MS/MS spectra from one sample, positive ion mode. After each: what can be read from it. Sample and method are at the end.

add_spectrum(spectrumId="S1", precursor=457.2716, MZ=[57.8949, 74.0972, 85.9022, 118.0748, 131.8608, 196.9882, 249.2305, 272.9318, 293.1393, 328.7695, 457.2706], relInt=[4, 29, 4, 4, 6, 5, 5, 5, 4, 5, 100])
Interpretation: Tentative composition C26H42KO4+. Another ion of the same compound would help confirm this. RT = 815 s

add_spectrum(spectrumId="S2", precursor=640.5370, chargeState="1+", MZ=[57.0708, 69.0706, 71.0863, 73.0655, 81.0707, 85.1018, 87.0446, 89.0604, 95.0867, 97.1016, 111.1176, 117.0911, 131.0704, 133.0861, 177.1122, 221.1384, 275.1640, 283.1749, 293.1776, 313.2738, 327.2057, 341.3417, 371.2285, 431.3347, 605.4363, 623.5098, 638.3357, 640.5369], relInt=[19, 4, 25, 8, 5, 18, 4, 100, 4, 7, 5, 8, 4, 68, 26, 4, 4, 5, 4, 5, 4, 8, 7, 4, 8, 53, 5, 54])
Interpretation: [M+NH4]+ of C34H70O9; a weak lead is CCCCCCCCCCCCCCCCCCOCCOCCOCCOCCOCCOCCOCCOCCO or something close to it. Likely class: Organooxygen compounds. (p = 0.58). RT = 817 s.
Chance of each structure for C34H70O9 [M+NH4]+: CCCCCCCCCCCCCCCCCCOCCOCCOCCOCCOCCOCCOCCOCCO 0.58; other 0.42
Peak assignments: m/z 57.0708 C4H9+; m/z 69.0706 C5H9+; m/z 71.0863 C5H11+; m/z 73.0655 C4H9O+; m/z 81.0707 C6H9+; m/z 85.1018 C6H13+; m/z 87.0446 C4H7O2+; m/z 95.0867 C7H11+; m/z 97.1016 C7H13+; m/z 111.1176 C8H15+; m/z 117.0911 C6H13O2+; m/z 131.0704 C6H11O3+; m/z 371.2285 C16H35O9+; m/z 640.5369 precursor

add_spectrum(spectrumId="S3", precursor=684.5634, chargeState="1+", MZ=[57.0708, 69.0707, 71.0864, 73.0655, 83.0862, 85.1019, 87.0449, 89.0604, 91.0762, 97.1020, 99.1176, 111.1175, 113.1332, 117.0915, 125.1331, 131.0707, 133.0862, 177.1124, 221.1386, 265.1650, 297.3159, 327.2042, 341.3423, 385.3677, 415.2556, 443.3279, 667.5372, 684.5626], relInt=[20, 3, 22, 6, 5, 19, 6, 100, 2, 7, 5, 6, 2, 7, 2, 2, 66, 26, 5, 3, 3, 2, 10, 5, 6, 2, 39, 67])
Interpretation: Likely CCCCCCCCCCCCCCCCCCOCCOCCOCCOCCOCCOCCOCCOCCOCCO or a close isomer (C36H74O10, [M+NH4]+). Likely class: Organooxygen compounds. (p = 0.70). RT = 817 s.
Chance of each structure for C36H74O10 [M+NH4]+: CCCCCCCCCCCCCCCCCCOCCOCCOCCOCCOCCOCCOCCOCCOCCO 0.70; other 0.30
Peak assignments: m/z 57.0708 C4H9+; m/z 71.0864 C5H11+; m/z 73.0655 C4H9O+; m/z 83.0862 C6H11+; m/z 85.1019 C6H13+; m/z 87.0449 C4H7O2+; m/z 97.1020 C7H13+; m/z 99.1176 C7H15+; m/z 111.1175 C8H15+; m/z 117.0915 C6H13O2+; m/z 341.3423 C22H45O2+; m/z 415.2556 C18H39O10+; m/z 667.5372 C36H75O10+; m/z 684.5626 precursor

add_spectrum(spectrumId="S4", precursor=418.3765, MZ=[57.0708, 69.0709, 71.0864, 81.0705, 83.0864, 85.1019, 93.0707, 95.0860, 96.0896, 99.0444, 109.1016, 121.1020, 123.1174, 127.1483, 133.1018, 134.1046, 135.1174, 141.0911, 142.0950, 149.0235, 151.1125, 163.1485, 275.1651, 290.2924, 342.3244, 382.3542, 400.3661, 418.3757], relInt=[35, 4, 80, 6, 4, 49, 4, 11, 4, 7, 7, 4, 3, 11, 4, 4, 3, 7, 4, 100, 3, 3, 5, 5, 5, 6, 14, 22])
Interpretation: Ion formula C28H49O2+; adduct and structure open. The selected precursor is its M+1 isotope peak. (p = 0.95). RT = 819 s

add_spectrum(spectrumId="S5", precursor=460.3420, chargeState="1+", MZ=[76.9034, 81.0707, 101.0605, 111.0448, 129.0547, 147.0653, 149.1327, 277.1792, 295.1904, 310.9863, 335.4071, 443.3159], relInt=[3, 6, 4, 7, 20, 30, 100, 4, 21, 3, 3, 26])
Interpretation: Tentative composition C28H46NO4+. (p = 0.78). RT = 819 s.
Peak assignments: m/z 81.0707 C6H9+; m/z 111.0448 C6H7O2+; m/z 129.0547 C6H9O3+; m/z 147.0653 C6H11O4+; m/z 149.1327 C11H17+

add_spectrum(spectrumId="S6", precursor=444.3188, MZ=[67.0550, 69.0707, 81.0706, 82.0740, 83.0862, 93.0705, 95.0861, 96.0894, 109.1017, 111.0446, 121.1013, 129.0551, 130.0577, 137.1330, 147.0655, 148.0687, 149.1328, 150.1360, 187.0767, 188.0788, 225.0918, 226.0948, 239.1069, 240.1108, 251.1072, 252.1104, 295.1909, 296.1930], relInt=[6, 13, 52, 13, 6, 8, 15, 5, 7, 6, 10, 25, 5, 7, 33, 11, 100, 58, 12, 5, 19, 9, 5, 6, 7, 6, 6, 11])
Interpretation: By mass alone: 149.1328 C11H17+, 137.1330 C10H17+, 129.0551 C6H9O3+, 121.1013 C9H13+, 111.0446 C6H7O2+, 109.1017 C8H13+, 95.0861 C7H11+, 93.0705 C7H9+, 83.0862 C6H11+, 81.0706 C6H9+, 69.0707 C5H9+, 67.0550 C5H7+. Formula: undetermined. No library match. RT = 819 s

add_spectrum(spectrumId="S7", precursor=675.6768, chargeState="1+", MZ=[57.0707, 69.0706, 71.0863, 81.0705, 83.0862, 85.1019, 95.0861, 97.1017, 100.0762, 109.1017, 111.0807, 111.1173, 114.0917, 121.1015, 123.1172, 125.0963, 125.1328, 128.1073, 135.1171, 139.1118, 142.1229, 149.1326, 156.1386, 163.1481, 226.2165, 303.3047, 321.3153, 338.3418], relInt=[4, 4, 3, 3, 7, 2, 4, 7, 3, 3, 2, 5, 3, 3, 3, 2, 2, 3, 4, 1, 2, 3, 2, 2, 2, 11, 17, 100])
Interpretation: Ion formula C44H87N2O2+; adduct and structure open. RT = 821 s

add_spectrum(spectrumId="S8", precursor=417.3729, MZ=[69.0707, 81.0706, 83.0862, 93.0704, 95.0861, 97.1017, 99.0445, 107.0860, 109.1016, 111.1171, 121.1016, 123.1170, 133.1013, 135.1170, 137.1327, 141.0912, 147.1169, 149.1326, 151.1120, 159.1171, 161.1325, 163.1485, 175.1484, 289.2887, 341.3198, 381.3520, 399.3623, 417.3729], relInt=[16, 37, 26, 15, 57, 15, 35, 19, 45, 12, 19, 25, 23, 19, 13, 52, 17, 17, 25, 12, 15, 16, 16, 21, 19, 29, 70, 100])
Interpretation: Ion formula C28H49O2+; adduct and structure open. (p = 1.00). RT = 821 s.
Peak assignments: m/z 69.0707 C5H9+; m/z 81.0706 C6H9+; m/z 83.0862 C6H11+; m/z 93.0704 C7H9+; m/z 95.0861 C7H11+; m/z 97.1017 C7H13+; m/z 99.0445 C5H7O2+; m/z 107.0860 C8H11+; m/z 109.1016 C8H13+; m/z 111.1171 C8H15+; m/z 121.1016 C9H13+; m/z 123.1170 C9H15+; m/z 133.1013 C10H13+; m/z 135.1170 C10H15+; m/z 137.1327 C10H17+; m/z 141.0912 C8H13O2+; m/z 147.1169 C11H15+; m/z 149.1326 C11H17+; m/z 151.1120 C10H15O+; m/z 159.1171 C12H15+; m/z 161.1325 C12H17+; m/z 163.1485 C12H19+; m/z 175.1484 C13H19+; m/z 417.3729 precursor

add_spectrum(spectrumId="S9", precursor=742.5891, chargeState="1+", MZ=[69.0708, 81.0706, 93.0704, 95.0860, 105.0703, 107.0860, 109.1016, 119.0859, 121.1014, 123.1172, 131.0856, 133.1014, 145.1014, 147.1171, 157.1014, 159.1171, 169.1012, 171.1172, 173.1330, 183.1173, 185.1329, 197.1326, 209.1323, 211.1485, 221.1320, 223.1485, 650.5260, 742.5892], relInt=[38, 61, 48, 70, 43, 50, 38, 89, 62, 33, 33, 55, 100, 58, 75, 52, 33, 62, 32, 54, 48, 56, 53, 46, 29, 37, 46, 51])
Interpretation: By mass alone: 173.1330 C13H17+, 171.1172 C13H15+, 159.1171 C12H15+, 147.1171 C11H15+, 145.1014 C11H13+, 133.1014 C10H13+, 123.1172 C9H15+, 121.1014 C9H13+, 119.0859 C9H11+, 109.1016 C8H13+, 107.0860 C8H11+, 105.0703 C8H9+, 95.0860 C7H11+, 93.0704 C7H9+, 81.0706 C6H9+. Formula: undetermined. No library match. RT = 822 s

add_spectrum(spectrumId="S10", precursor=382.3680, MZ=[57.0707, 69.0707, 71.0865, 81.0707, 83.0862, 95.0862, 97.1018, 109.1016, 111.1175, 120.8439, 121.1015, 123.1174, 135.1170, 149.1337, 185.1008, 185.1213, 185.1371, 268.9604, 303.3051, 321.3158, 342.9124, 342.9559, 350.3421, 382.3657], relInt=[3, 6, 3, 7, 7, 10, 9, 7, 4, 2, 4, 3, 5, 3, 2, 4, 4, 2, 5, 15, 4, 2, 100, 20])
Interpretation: Ion formula C24H48NO2+; adduct and structure open. RT = 827 s

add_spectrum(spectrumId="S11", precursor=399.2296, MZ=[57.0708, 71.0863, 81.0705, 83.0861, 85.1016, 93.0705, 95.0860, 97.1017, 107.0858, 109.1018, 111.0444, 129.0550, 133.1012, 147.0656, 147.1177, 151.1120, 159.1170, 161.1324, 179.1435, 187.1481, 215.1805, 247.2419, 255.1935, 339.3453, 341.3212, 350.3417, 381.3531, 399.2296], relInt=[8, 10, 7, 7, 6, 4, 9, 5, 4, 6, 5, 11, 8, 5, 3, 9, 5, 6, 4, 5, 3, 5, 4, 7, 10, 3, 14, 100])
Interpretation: Likely formula C26H32O2 ([M+Na]+, ion C26H32NaO2+). Another ion of the same compound would help confirm this. (p = 0.84). RT = 828 s.
Peak assignments: m/z 57.0708 C4H9+; m/z 71.0863 C5H11+; m/z 81.0705 C6H9+; m/z 83.0861 C6H11+; m/z 85.1016 C6H13+; m/z 93.0705 C7H9+; m/z 95.0860 C7H11+; m/z 97.1017 C7H13+; m/z 107.0858 C8H11+; m/z 109.1018 C8H13+; m/z 111.0444 C6H7O2+; m/z 133.1012 C10H13+; m/z 147.1177 C11H15+; m/z 151.1120 C10H15O+; m/z 159.1170 C12H15+; m/z 161.1324 C12H17+; m/z 179.1435 C12H19O+; m/z 187.1481 C14H19+; m/z 215.1805 C16H23+; m/z 399.2296 precursor

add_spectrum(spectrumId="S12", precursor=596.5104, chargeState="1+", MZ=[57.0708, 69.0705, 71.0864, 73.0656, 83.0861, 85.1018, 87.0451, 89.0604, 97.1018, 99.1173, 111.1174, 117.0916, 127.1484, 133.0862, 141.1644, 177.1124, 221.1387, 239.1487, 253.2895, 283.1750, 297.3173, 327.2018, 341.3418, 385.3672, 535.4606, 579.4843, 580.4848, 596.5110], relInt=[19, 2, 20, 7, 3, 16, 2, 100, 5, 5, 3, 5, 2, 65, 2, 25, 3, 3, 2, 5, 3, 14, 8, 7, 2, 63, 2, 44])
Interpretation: [M+NH4]+ of C32H66O8; a weak lead is CCCCCCCCCCCCCCCCCCOCCOCCOCCOCCOCCOCCOCCO or something close to it. Likely class: Organooxygen compounds. (p = 0.57). RT = 829 s.
Chance of each structure for C32H66O8 [M+NH4]+: CCCCCCCCCCCCCCCCCCOCCOCCOCCOCCOCCOCCOCCO 0.57; other 0.43
Peak assignments: m/z 57.0708 C4H9+; m/z 71.0864 C5H11+; m/z 73.0656 C4H9O+; m/z 85.1018 C6H13+; m/z 97.1018 C7H13+; m/z 99.1173 C7H15+; m/z 117.0916 C6H13O2+; m/z 579.4843 C32H67O8+; m/z 596.5110 precursor

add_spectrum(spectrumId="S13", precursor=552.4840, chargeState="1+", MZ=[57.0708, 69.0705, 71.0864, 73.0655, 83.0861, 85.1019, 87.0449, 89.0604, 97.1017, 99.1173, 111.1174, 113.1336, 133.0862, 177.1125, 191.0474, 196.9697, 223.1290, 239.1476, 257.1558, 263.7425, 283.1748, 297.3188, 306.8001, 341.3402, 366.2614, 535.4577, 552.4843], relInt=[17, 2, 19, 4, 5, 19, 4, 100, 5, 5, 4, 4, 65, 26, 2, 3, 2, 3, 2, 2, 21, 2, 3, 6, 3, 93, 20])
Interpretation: [M+NH4]+ of C30H62O7; a weak lead is CCCCCCCCCCCCCCCCCCOCCOCCOCCOCCOCCOCCO or something close to it. Likely class: Organooxygen compounds. (p = 0.69). RT = 830 s.
Chance of each structure for C30H62O7 [M+NH4]+: CCCCCCCCCCCCCCCCCCOCCOCCOCCOCCOCCOCCO 0.69; other 0.31
Peak assignments: m/z 57.0708 C4H9+; m/z 71.0864 C5H11+; m/z 73.0655 C4H9O+; m/z 83.0861 C6H11+; m/z 85.1019 C6H13+; m/z 97.1017 C7H13+; m/z 99.1173 C7H15+; m/z 111.1174 C8H15+; m/z 552.4843 precursor

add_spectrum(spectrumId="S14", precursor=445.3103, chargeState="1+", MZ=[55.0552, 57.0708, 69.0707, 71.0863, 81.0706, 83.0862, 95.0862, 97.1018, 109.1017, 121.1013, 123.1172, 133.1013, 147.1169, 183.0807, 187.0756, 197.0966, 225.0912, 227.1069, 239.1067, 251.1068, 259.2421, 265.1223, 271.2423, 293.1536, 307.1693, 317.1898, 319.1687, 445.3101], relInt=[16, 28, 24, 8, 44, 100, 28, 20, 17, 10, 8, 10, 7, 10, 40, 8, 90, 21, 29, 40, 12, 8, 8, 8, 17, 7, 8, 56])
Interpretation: [M+H]+ of C31H40O2; a weak lead is Menaquinone-4, CC(C)=CCCC(C)=CCCC(C)=CCCC(C)=CCC1=C(C)C(=O)c2ccccc2C1=O or something close to it. (p = 0.60). RT = 833 s.
Chance of each structure: Menaquinone-4, CC(C)=CCCC(C)=CCCC(C)=CCCC(C)=CCC1=C(C)C(=O)c2ccccc2C1=O as [M+H]+ 0.29; CC(C)=CCCC(C)=CCCC(C)=CCCC1(C)C=Cc2c(C)c(O)c3ccccc3c2O1 as [M+H]+ 0.27; CC(C)=CCCC(C)=CCCC(C)=CCCC(C)(O)C=Cc1c(C)c(O)c2ccccc2c1O as [M+H-H2O]+ 0.05; other 0.39
Peak assignments: m/z 55.0552 C4H7+; m/z 57.0708 C4H9+; m/z 69.0707 C5H9+; m/z 71.0863 C5H11+; m/z 81.0706 C6H9+; m/z 83.0862 C6H11+; m/z 95.0862 C7H11+; m/z 97.1018 C7H13+; m/z 109.1017 C8H13+; m/z 121.1013 C9H13+; m/z 123.1172 C9H15+; m/z 133.1013 C10H13+; m/z 147.1169 C11H15+; m/z 183.0807 C13H11O+; m/z 187.0756 C12H11O2+; m/z 197.0966 C14H13O+; m/z 225.0912 C15H13O2+; m/z 227.1069 C15H15O2+; m/z 445.3101 precursor

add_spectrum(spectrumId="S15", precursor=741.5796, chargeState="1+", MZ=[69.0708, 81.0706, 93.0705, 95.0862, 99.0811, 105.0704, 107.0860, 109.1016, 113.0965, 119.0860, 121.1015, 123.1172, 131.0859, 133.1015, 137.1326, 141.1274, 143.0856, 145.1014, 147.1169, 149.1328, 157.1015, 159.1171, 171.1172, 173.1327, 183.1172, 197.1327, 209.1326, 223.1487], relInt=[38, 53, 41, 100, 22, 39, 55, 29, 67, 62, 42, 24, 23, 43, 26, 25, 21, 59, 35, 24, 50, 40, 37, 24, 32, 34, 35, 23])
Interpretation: By mass alone: 171.1172 C13H15+, 159.1171 C12H15+, 157.1015 C12H13+, 149.1328 C11H17+, 145.1014 C11H13+, 133.1015 C10H13+, 131.0859 C10H11+, 123.1172 C9H15+, 121.1015 C9H13+, 119.0860 C9H11+, 113.0965 C7H13O+, 109.1016 C8H13+, 107.0860 C8H11+, 105.0704 C8H9+, 99.0811 C6H11O+, 95.0862 C7H11+, 93.0705 C7H9+, 81.0706 C6H9+. Formula: undetermined. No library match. RT = 835 s

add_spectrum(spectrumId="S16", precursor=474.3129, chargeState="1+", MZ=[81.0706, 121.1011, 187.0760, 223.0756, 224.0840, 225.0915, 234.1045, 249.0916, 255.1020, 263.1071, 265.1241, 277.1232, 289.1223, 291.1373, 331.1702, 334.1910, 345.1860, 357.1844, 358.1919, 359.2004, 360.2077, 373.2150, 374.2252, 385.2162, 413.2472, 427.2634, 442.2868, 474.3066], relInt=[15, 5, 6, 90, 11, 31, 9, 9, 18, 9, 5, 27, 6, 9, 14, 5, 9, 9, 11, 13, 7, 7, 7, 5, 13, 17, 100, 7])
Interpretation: By mass alone: 81.0706 C6H9+. Ranked ion formulas (unconfirmed): C30H40N3O2+ (score 0.11, explains 96%). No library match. RT = 836 s

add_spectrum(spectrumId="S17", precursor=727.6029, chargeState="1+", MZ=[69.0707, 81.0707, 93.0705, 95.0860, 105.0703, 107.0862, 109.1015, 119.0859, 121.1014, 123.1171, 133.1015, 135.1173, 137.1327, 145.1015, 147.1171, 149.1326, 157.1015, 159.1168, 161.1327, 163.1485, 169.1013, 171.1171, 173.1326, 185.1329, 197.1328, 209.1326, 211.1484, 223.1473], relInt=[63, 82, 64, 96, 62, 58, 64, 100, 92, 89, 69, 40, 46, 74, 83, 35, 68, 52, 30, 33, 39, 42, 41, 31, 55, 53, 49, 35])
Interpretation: Tentative composition C50H79O3+. (p = 0.53). RT = 838 s.
Chance of each structure for C50H78O3 [M+H]+: CC(C)=CCC(CCC(C)=CC=CC(C)=CC=CC(C)=CC=CC=C(C)C=CC=C(C)C=CC=C(C)CCC(CCC(C)(C)O)C(C)(C)O)C(C)(C)O (in silico) 0.17; other 0.83
Peak assignments: m/z 69.0707 C5H9+; m/z 81.0707 C6H9+; m/z 93.0705 C7H9+; m/z 95.0860 C7H11+; m/z 105.0703 C8H9+; m/z 107.0862 C8H11+; m/z 109.1015 C8H13+; m/z 119.0859 C9H11+; m/z 121.1014 C9H13+; m/z 123.1171 C9H15+; m/z 133.1015 C10H13+; m/z 135.1173 C10H15+; m/z 137.1327 C10H17+; m/z 145.1015 C11H13+; m/z 147.1171 C11H15+; m/z 149.1326 C11H17+; m/z 157.1015 C12H13+; m/z 159.1168 C12H15+; m/z 161.1327 C12H17+; m/z 163.1485 C12H19+; m/z 169.1013 C13H13+; m/z 171.1171 C13H15+; m/z 173.1326 C13H17+; m/z 185.1329 C14H17+; m/z 197.1328 C15H17+; m/z 209.1326 C16H17+; m/z 211.1484 C16H19+

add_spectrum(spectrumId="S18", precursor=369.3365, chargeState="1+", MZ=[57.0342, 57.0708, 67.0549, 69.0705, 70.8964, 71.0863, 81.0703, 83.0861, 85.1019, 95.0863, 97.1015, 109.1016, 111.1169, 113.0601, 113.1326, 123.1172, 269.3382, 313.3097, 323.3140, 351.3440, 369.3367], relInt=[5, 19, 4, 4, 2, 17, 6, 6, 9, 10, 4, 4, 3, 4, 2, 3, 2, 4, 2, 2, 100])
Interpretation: Likely the lipid MG 20:0 (C23H46O4, [M+H-H2O]+). (p = 0.80). RT = 841 s.
Peak assignments: m/z 57.0342 C3H5O+; m/z 57.0708 C4H9+; m/z 67.0549 C5H7+; m/z 69.0705 C5H9+; m/z 71.0863 C5H11+; m/z 81.0703 C6H9+; m/z 83.0861 C6H11+; m/z 85.1019 C6H13+; m/z 95.0863 C7H11+; m/z 97.1015 C7H13+; m/z 109.1016 C8H13+; m/z 111.1169 C8H15+; m/z 113.0601 C6H9O2+; m/z 113.1326 C8H17+; m/z 123.1172 C9H15+; m/z 369.3367 precursor

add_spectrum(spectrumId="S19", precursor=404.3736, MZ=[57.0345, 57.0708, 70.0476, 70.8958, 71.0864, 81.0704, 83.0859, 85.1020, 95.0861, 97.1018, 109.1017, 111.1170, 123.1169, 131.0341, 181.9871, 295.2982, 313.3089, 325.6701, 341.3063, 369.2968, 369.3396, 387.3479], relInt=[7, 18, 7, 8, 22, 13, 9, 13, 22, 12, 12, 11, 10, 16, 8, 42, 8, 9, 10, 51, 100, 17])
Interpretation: Likely formula C23H46O4 ([M+NH4]+, ion C23H50NO4+). RT = 841 s

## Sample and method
Source: Halapricum desulfurican
Instrument: Q Exactive
Run details: material: archaeal cells, intact polar lipids; strain: HSR12-1
Study: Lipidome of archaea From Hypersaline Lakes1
Keywords: hypersaline lakes, lipids, archaea, sulfur-respiring haloarchaea
